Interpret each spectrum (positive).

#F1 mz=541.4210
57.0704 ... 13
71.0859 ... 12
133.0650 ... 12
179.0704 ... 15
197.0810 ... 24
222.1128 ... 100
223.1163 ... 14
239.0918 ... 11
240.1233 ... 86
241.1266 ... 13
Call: Fragments with one fitting formula: 71.0859 C5H11+, 57.0704 C4H9+. Ranked ion formulas (unconfirmed): C30H57N2O6+ 0.40. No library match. It comes off at 7.1 min.

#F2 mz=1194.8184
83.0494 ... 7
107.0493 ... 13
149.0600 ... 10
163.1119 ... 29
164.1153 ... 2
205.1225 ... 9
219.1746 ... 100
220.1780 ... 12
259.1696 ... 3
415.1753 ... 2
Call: [M+NH4]+ of C73H108O12; best candidate, uncertain: Antioxidant 1010, CC(C)(C)c1cc(CCC(=O)OCC(COC(=O)CCc2cc(C(C)(C)C)c(O)c(C(C)(C)C)c2)(COC(=O)CCc2cc(C(C)(C)C)c(O)c(C(C)(C)C)c2)COC(=O)CCc2cc(C(C)(C)C)c(O)c(C(C)(C)C)c2)cc(C(C)(C)C)c1O. Estimated probability 0.56. It comes off at 7.1 min.
Ranked candidates for C73H108O12 [M+NH4]+: Antioxidant 1010, CC(C)(C)c1cc(CCC(=O)OCC(COC(=O)CCc2cc(C(C)(C)C)c(O)c(C(C)(C)C)c2)(COC(=O)CCc2cc(C(C)(C)C)c(O)c(C(C)(C)C)c2)COC(=O)CCc2cc(C(C)(C)C)c(O)c(C(C)(C)C)c2)cc(C(C)(C)C)c1O, p=0.56 | none of these, p=0.44
Peaks: m/z 83.0494 C5H7O+ | m/z 107.0493 C7H7O+ | m/z 149.0600 C9H9O2+ | m/z 163.1119 C11H15O+ | m/z 205.1225 C13H17O2+ | m/z 219.1746 C15H23O+

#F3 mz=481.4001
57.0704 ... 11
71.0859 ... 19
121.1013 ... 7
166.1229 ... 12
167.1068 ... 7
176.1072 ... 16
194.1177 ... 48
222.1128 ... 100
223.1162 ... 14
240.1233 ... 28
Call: Ion C28H53N2O4+, likely [M+NH4]+ of C28H49NO4; structure open. Estimated probability 0.80. It comes off at 7.1 min.
Peaks: m/z 57.0704 C4H9+ | m/z 71.0859 C5H11+ | m/z 121.1013 C9H13+ | m/z 166.1229 C10H16NO+ | m/z 167.1068 C10H15O2+ | m/z 176.1072 C11H14NO+ | m/z 194.1177 C11H16NO2+ | m/z 222.1128 C12H16NO3+ | m/z 240.1233 C12H18NO4+

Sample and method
Sample origin: Mus musculus
MS platform: Q Exactive
This injection: method: C18 positive mode DDA Q Exactive
Dataset: Maternal Infant Mouse Antibiotics
Keywords: antibiotics, milk
